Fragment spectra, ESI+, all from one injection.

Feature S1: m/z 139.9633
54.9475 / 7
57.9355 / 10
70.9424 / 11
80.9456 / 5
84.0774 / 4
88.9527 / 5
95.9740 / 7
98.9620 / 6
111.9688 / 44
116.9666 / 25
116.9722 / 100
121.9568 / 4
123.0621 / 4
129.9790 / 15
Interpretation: Reads as inorganic or metal-containing ion. Eluted at 0.9 min.

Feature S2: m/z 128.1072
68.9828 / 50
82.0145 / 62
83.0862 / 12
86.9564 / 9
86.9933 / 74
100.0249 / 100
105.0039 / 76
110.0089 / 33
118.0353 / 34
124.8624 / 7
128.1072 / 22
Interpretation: Ion formula probably C7H14NO+. This spectrum alone may not be enough to confirm it. Some main peaks are unassigned, so the spectrum may be mixed. Eluted at 0.9 min.

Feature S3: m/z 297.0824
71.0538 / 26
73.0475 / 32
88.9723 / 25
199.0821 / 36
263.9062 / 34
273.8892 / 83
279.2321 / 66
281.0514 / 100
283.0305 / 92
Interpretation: Reads as siloxane background ion. Eluted at 0.9 min.

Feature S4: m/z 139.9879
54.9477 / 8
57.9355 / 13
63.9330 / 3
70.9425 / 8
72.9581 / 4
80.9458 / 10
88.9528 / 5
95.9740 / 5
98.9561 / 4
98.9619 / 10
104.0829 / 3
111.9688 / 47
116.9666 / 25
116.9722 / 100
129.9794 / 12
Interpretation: Reads as inorganic or metal-containing ion. Eluted at 0.9 min.

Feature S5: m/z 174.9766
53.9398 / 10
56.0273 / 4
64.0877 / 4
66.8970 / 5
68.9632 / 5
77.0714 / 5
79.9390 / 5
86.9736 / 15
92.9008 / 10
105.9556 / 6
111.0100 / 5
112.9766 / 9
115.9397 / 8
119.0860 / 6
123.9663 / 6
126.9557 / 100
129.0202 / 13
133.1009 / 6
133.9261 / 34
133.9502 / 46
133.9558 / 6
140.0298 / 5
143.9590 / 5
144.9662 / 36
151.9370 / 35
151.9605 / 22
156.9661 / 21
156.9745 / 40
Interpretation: Reads as inorganic or metal-containing ion. Eluted at 0.9 min.

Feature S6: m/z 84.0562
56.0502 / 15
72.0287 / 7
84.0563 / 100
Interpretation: Ion formula probably C3H6N3+. Eluted at 0.9 min.

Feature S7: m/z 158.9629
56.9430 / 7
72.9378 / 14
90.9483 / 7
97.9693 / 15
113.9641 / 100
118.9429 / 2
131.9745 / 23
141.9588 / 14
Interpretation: Reads as inorganic or metal-containing ion. Eluted at 0.9 min.

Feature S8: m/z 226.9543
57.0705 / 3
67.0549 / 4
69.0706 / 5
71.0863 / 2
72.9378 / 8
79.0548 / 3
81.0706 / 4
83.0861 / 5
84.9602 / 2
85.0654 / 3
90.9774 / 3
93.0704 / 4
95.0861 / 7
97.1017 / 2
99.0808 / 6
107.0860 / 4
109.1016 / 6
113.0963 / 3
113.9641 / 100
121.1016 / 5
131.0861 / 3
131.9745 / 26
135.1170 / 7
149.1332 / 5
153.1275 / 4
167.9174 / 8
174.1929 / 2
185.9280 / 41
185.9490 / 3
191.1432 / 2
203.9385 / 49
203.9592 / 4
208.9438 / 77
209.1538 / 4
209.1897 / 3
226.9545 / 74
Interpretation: Reads as inorganic or metal-containing ion. Eluted at 0.9 min.

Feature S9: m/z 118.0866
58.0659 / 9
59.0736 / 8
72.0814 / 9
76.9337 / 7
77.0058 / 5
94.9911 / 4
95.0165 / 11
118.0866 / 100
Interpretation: The ion is C5H12NO2+. Eluted at 0.9 min.

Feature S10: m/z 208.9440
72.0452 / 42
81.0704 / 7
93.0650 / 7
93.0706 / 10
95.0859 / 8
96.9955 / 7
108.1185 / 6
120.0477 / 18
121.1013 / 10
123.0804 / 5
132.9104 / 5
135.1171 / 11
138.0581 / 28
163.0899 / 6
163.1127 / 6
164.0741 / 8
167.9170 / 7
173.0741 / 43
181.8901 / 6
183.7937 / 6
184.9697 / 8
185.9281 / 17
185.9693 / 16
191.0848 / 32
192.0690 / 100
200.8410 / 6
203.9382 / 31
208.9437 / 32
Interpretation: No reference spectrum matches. No formula scored well. Eluted at 1.0 min.

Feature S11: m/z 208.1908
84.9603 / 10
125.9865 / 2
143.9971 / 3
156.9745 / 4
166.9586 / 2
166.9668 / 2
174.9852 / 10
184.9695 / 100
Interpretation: Reads as inorganic or metal-containing ion. Eluted at 1.0 min.

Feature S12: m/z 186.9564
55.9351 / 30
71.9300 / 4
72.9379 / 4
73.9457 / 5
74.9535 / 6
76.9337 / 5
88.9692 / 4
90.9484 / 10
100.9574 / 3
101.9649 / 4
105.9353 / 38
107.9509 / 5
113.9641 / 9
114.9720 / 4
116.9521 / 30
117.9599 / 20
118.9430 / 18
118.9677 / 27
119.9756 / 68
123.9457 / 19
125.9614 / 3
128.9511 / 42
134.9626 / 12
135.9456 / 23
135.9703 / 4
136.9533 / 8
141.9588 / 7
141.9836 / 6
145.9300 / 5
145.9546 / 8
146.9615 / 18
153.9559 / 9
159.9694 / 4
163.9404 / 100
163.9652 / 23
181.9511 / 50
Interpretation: Reads as inorganic or metal-containing ion. Eluted at 1.0 min.

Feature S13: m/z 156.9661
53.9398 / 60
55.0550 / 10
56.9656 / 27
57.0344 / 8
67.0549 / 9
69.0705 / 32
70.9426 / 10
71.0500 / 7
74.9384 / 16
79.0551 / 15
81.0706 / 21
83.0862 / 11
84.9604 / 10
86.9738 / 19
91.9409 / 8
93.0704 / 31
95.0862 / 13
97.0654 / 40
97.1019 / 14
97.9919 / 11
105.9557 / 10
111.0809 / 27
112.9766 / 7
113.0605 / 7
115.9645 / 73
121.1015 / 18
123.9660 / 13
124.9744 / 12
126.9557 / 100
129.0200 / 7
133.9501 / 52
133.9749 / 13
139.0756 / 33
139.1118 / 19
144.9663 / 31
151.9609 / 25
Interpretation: Reads as inorganic or metal-containing ion. Eluted at 1.0 min.

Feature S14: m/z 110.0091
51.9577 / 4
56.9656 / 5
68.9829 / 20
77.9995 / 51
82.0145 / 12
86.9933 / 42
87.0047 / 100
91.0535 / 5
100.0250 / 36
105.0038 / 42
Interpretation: Reads as magnesium adduct ion (MgC3H4NO2+). Eluted at 1.0 min.

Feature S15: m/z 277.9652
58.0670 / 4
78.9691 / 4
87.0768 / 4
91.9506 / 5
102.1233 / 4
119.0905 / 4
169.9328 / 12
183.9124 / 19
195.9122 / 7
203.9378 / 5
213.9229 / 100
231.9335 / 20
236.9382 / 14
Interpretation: Reads as inorganic or metal-containing ion. Eluted at 1.0 min.

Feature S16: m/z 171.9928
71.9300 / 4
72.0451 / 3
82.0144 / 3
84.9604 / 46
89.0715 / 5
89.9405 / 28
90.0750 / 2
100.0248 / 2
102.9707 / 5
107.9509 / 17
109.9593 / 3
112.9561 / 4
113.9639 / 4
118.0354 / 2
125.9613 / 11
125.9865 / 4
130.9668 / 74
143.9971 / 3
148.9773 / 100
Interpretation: Reads as inorganic or metal-containing ion. Eluted at 1.0 min.

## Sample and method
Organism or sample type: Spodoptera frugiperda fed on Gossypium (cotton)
Acquired on: Q Exactive
Preparation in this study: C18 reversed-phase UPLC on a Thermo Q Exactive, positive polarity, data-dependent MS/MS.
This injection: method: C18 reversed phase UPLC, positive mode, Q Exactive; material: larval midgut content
Title: Massive Cotton pos gutcontent faeces
